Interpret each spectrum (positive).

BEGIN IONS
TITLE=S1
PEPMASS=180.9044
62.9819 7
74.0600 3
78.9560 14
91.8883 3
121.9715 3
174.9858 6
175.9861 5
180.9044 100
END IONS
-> Reads as inorganic or metal-containing ion. (p = 0.65). CE 30.

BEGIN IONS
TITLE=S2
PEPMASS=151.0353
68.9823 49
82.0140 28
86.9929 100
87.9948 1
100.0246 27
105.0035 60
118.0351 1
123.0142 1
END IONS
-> Likely magnesium adduct ion: MgC5H7N2O2+. (p = 0.59). CE 50.

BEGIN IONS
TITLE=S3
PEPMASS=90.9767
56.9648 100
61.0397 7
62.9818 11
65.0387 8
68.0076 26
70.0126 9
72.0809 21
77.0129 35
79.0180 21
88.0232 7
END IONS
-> Neutral losses: CO to 62.9818. CE 20.

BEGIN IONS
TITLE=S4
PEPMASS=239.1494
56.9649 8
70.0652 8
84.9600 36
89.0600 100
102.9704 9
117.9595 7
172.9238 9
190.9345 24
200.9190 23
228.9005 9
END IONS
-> [M+H]+ of C10H22O6; a weak lead is pentaethylene glycol, OCCOCCOCCOCCOCCO or something close to it. A better scan would help confirm this. (p = 0.54). CE 40.
Candidates for C10H22O6 [M+H]+, with the chance of each: pentaethylene glycol, OCCOCCOCCOCCOCCO: 35%; none of these: 65%

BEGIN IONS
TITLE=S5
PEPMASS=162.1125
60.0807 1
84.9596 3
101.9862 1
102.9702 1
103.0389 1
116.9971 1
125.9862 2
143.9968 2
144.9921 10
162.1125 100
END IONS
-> Neutral losses: C3H9N to 103.0389. Tentative composition C7H16NO3+. This spectrum alone may not be enough to confirm it. CE 10.

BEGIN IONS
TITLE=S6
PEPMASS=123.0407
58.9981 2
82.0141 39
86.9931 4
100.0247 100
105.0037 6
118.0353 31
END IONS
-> Likely magnesium adduct ion: MgC4H7N2O+. (p = 0.89). CE 15.

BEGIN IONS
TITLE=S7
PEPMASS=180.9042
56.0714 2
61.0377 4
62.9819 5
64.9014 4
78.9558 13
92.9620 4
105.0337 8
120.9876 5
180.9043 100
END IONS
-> Reads as inorganic or metal-containing ion. (p = 0.65). CE 30.

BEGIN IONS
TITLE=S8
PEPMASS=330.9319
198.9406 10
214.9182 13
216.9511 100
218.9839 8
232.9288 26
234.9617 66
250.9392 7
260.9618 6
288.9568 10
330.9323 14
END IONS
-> Reads as inorganic or metal-containing ion. (p = 0.80). CE 20.

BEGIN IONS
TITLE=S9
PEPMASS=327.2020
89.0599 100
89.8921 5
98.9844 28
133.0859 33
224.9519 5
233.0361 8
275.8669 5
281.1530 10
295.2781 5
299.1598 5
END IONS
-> [M+H]+ of C14H30O8: heptaethylene glycol, OCCOCCOCCOCCOCCOCCOCCO. Class: Organooxygen compounds. A better scan would help confirm this. (p = 0.93). CE 30.
Candidates for C14H30O8 [M+H]+, with the chance of each: heptaethylene glycol, OCCOCCOCCOCCOCCOCCOCCO: 93%; none of these: 7%

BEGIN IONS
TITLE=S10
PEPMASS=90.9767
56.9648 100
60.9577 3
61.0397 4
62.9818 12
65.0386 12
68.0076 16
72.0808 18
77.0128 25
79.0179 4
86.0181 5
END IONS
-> Neutral losses: CO to 62.9818. CE 25.

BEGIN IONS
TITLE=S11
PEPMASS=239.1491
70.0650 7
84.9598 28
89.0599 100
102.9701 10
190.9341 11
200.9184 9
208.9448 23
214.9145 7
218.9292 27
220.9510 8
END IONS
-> [M+H]+ of C10H22O6; a weak lead is pentaethylene glycol, OCCOCCOCCOCCOCCO or something close to it. (p = 0.64). CE 40.
Candidates for C10H22O6 [M+H]+, with the chance of each: pentaethylene glycol, OCCOCCOCCOCCOCCO: 43%; none of these: 57%

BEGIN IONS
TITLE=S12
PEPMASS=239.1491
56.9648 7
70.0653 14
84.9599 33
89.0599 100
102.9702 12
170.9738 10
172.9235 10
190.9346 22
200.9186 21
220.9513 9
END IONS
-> Fragments with one fitting formula: 89.0599 C4H9O2+, 70.0653 C4H8N+. Possible markers: 89.0599 (polyethylene glycol unit). CE 40.

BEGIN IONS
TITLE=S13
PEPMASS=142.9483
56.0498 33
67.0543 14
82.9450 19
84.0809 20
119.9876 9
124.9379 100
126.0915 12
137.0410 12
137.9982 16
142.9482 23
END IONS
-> Neutral losses: H2O to 124.9379. CE 30.

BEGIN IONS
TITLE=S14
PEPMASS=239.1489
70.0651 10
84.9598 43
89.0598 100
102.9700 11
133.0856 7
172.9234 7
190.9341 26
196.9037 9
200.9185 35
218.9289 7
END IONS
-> [M+H]+ of C10H22O6; a weak lead is pentaethylene glycol, OCCOCCOCCOCCOCCO or something close to it. Much of the strong signal is not assigned to this ion. CE 40.

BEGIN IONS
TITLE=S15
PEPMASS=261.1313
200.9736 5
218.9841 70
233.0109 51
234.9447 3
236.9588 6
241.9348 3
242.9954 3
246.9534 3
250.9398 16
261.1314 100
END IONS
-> Ion formula C10H22NaO6+; adduct and structure open. This ion alone may not settle the call. CE 20.

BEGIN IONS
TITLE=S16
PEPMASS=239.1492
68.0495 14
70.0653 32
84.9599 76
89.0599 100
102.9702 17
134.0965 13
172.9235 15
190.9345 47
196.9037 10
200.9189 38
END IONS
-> Fragments with one fitting formula: 134.0965 C9H12N+, 89.0599 C4H9O2+, 70.0653 C4H8N+, 68.0495 C4H6N+. Possible markers: 89.0599 (polyethylene glycol unit), 70.0653 (proline immonium). CE 40.

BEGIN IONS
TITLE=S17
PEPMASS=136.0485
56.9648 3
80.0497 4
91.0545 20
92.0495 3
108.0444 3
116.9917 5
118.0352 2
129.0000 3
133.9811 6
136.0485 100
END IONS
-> No annotation. CE 25.

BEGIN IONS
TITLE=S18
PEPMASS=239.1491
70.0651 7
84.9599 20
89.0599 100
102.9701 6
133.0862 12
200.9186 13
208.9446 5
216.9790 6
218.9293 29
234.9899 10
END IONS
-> [M+H]+ of C10H22O6; a weak lead is pentaethylene glycol, OCCOCCOCCOCCOCCO or something close to it. (p = 0.64). CE 30.
Candidates for C10H22O6 [M+H]+, with the chance of each: pentaethylene glycol, OCCOCCOCCOCCOCCO: 43%; none of these: 57%

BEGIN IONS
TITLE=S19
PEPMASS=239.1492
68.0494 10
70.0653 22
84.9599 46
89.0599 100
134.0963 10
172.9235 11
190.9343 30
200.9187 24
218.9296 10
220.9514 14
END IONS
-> Fragments with one fitting formula: 134.0963 C9H12N+, 89.0599 C4H9O2+, 70.0653 C4H8N+, 68.0494 C4H6N+. Possible markers: 89.0599 (polyethylene glycol unit), 70.0653 (proline immonium). CE 40.

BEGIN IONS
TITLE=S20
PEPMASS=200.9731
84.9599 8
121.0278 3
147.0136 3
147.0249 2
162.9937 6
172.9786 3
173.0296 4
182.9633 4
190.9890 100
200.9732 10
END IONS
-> Reads as inorganic or metal-containing ion. A better scan would help confirm this. (p = 0.78). CE 20.

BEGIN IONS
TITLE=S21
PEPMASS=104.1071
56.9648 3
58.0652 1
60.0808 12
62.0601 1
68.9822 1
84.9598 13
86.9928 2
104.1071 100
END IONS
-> Tentative composition C5H14NO+. CE 20.

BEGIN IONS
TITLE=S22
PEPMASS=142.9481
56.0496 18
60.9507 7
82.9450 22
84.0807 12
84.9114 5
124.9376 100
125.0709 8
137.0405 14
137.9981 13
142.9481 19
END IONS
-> Neutral losses: H2O to 124.9376. CE 30.

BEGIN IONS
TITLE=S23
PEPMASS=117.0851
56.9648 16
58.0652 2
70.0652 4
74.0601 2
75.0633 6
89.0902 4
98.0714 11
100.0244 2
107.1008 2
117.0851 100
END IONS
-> Neutral losses: CO to 89.0902. CE 30.

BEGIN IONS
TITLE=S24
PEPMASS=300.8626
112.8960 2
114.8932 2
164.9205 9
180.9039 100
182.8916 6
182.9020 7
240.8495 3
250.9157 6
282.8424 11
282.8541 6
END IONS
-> Reads as inorganic or metal-containing ion. (p = 0.80). CE 20.

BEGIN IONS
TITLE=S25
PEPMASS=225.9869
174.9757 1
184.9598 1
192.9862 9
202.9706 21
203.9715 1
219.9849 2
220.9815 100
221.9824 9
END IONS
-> Reads as inorganic or metal-containing ion. (p = 0.80). CE 20.

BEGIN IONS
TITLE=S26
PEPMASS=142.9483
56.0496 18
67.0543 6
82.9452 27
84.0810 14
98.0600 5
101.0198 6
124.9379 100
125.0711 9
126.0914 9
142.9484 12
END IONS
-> Neutral losses: H2O to 124.9379. CE 30.

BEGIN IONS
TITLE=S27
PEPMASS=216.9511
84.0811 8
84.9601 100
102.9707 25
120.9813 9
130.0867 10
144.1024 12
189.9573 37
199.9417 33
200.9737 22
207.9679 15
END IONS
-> Reads as inorganic or metal-containing ion. (p = 0.65). CE 20.

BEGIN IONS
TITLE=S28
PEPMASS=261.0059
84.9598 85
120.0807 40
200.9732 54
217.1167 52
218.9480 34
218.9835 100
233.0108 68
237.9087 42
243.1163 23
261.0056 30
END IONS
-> Neutral losses: CO to 233.0108. CE 25.

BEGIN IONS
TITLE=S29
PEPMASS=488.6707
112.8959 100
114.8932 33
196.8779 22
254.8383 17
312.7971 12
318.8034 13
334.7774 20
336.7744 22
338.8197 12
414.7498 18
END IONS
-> Reads as inorganic or metal-containing ion. (p = 0.80). CE 20.

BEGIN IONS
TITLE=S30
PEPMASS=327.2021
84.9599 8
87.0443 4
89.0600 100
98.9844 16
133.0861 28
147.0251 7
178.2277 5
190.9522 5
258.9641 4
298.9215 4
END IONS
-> [M+H]+ of C14H30O8: heptaethylene glycol, OCCOCCOCCOCCOCCOCCOCCO. A better scan would help confirm this. (p = 0.93). CE 30.
Candidates for C14H30O8 [M+H]+, with the chance of each: heptaethylene glycol, OCCOCCOCCOCCOCCOCCOCCO: 93%; none of these: 7%

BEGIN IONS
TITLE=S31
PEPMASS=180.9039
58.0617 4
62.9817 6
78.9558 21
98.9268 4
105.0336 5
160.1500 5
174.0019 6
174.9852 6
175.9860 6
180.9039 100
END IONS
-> Reads as inorganic or metal-containing ion. (p = 0.65). CE 30.

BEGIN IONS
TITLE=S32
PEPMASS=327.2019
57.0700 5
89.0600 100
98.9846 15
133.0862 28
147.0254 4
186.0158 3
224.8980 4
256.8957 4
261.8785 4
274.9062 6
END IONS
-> [M+H]+ of C14H30O8, probably heptaethylene glycol, OCCOCCOCCOCCOCCOCCOCCO. A better scan would help confirm this. (p = 0.75). CE 30.
Candidates for C14H30O8 [M+H]+, with the chance of each: heptaethylene glycol, OCCOCCOCCOCCOCCOCCOCCO: 75%; none of these: 25%

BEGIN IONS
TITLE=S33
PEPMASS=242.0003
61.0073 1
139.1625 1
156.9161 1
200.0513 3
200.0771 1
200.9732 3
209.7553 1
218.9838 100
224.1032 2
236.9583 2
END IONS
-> Reads as inorganic or metal-containing ion. (p = 0.80). CE 20.

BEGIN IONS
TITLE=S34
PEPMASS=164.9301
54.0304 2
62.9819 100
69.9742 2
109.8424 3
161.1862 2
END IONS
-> Reads as inorganic or metal-containing ion. (p = 0.65). CE 80.

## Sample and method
Source given for the study: Homo sapiens
Data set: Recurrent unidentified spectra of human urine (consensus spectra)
